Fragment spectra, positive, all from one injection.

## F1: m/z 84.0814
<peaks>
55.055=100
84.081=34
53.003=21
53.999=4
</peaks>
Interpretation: Ion formula probably C5H10N+. (p = 0.88). tR 1060 s.
Fragment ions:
- 55.055 = C4H7+ loss of CH3N
- 84.081 = C5H10N+ precursor

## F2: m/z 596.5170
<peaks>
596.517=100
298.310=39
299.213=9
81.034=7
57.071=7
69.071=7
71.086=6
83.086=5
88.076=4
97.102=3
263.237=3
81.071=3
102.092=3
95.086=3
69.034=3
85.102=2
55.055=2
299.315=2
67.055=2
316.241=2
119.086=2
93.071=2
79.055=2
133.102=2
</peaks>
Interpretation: By mass alone: 102.092 C5H12NO+, 97.102 C7H13+, 95.086 C7H11+, 88.076 C4H10NO+, 85.102 C6H13+, 83.086 C6H11+, 81.071 C6H9+, 81.034 C5H5O+, 71.086 C5H11+, 69.071 C5H9+, 69.034 C4H5O+. tR 1061 s.

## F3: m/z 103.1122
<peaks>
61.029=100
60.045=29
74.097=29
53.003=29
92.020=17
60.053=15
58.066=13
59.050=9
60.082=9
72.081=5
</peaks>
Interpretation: By mass alone: 74.097 C4H12N+, 60.082 C3H10N+, 59.050 C3H7O+, 58.066 C3H8N+. tR 1061 s.

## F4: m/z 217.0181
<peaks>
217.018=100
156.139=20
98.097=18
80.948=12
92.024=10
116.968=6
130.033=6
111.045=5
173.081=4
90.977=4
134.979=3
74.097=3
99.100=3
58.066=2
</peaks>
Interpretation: Likely inorganic or metal-containing ion. This scan alone may not settle the call. (p = 0.78). tR 1062 s.

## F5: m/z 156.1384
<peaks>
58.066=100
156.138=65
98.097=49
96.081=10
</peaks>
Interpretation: Tentatively Triacetonamine, CC1(C)CC(=O)CC(C)(C)N1 (C9H17NO, [M+H]+). (p = 0.66). tR 1065 s.
Candidates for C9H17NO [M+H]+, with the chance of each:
- Triacetonamine, CC1(C)CC(=O)CC(C)(C)N1: 66%
- none of these: 34%
Fragment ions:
- 58.066 = C3H8N+ loss of C6H10O
- 96.081 = C6H10N+ loss of C3H8O
- 98.097 = C6H12N+ loss of C3H6O
- 156.138 = C9H18NO+ precursor

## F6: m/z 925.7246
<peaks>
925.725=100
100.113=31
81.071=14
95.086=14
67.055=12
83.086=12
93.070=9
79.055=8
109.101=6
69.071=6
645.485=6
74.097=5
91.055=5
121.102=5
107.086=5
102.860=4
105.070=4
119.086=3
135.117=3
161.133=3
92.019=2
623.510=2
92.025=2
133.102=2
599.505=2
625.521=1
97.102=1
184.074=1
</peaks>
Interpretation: The ion is C59H98NaO6+. Likely class: Glycerolipids. (p = 0.93). tR 1065 s.
Fragment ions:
- 67.055 = C5H7+
- 69.071 = C5H9+
- 79.055 = C6H7+
- 81.071 = C6H9+
- 83.086 = C6H11+
- 91.055 = C7H7+
- 93.070 = C7H9+
- 95.086 = C7H11+
- 97.102 = C7H13+
- 105.070 = C8H9+
- 107.086 = C8H11+
- 109.101 = C8H13+
- 119.086 = C9H11+
- 121.102 = C9H13+
- 133.102 = C10H13+
- 135.117 = C10H15+
- 161.133 = C12H17+
- 925.725 = C59H98NaO6+ precursor

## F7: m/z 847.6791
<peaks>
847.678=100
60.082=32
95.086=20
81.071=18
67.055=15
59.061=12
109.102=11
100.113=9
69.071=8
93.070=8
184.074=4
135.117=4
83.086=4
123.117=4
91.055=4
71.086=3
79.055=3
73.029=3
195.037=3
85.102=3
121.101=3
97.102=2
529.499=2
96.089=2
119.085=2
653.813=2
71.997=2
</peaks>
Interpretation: The ion is C53H92NaO6+. This scan alone may not settle the call. (p = 0.93). tR 1067 s.
Fragment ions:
- 67.055 = C5H7+
- 69.071 = C5H9+
- 71.086 = C5H11+
- 73.029 = C3H5O2+
- 79.055 = C6H7+
- 81.071 = C6H9+
- 83.086 = C6H11+
- 85.102 = C6H13+
- 91.055 = C7H7+
- 93.070 = C7H9+
- 95.086 = C7H11+
- 97.102 = C7H13+
- 109.102 = C8H13+
- 119.085 = C9H11+
- 121.101 = C9H13+
- 123.117 = C9H15+
- 135.117 = C10H15+
- 184.074 = C9H12O4+•
- 847.678 = C53H92NaO6+ precursor

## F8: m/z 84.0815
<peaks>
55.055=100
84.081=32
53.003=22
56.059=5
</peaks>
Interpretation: Ion formula probably C5H10N+. (p = 0.85). tR 1068 s.
Fragment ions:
- 55.055 = C4H7+ loss of CH3N
- 84.081 = C5H10N+ precursor

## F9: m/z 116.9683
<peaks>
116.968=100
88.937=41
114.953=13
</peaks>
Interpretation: Likely inorganic or metal-containing ion. (p = 0.80). tR 1069 s.

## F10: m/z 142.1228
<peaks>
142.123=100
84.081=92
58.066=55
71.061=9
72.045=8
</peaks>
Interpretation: C8H16NO+; most likely C8H15NO as [M+H]+. No structure assigned. (p = 0.72). tR 1069 s.
Fragment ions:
- 58.066 = C3H8N+ loss of C5H8O
- 72.045 = C3H6NO+ loss of C5H10
- 84.081 = C5H10N+ loss of C3H6O
- 142.123 = C8H16NO+ precursor

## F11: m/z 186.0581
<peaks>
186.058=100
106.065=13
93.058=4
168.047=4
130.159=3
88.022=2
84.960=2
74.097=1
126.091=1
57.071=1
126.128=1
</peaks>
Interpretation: Ion formula probably C8H12NO2S+. (p = 0.62). tR 1070 s.
Fragment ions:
- 57.071 = C4H9+
- 88.022 = C3H6NS+ loss of C5H6O2
- 93.058 = C6H7N+•
- 106.065 = C7H8N+ loss of CH4O2S
- 126.091 = C7H12NO+ loss of COS
- 168.047 = C8H10NOS+ loss of H2O
- 186.058 = C8H12NO2S+ precursor

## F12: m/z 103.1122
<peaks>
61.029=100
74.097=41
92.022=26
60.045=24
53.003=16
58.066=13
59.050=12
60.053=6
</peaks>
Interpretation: By mass alone: 74.097 C4H12N+, 59.050 C3H7O+, 58.066 C3H8N+. tR 1070 s.

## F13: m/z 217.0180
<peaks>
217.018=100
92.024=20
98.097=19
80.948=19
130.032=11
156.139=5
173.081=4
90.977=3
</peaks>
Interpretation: Likely inorganic or metal-containing ion. This scan alone may not settle the call. (p = 0.78). tR 1072 s.

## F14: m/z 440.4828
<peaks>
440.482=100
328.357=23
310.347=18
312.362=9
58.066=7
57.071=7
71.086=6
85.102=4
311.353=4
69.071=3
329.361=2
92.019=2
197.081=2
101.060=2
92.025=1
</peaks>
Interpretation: The ion is C29H62NO+. tR 1072 s.

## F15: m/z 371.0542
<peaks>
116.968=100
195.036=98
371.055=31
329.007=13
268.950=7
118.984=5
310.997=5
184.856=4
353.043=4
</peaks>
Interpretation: Likely metal adduct ion. (p = 0.78). tR 1074 s.

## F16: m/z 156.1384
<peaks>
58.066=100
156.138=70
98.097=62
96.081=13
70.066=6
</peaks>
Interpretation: Tentatively Triacetonamine, CC1(C)CC(=O)CC(C)(C)N1 (C9H17NO, [M+H]+). (p = 0.66). tR 1075 s.
Candidates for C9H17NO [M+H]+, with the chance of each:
- Triacetonamine, CC1(C)CC(=O)CC(C)(C)N1: 66%
- none of these: 34%
Fragment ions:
- 58.066 = C3H8N+ loss of C6H10O
- 70.066 = C4H8N+ loss of C5H10O
- 96.081 = C6H10N+ loss of C3H8O
- 98.097 = C6H12N+ loss of C3H6O
- 156.138 = C9H18NO+ precursor

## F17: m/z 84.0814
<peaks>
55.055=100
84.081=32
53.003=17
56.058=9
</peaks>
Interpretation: Ion formula probably C5H10N+. (p = 0.85). tR 1077 s.
Fragment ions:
- 55.055 = C4H7+ loss of CH3N
- 84.081 = C5H10N+ precursor

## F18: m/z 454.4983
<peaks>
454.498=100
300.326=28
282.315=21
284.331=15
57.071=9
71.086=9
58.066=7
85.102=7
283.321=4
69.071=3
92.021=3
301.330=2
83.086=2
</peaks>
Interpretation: The ion is C30H64NO+. tR 1077 s.

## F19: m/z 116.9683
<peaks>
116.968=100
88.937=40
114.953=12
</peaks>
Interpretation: Likely inorganic or metal-containing ion. (p = 0.80). tR 1078 s.

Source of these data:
Source: Homo sapiens
Mass spectrometer: Q-Exactive MS
Study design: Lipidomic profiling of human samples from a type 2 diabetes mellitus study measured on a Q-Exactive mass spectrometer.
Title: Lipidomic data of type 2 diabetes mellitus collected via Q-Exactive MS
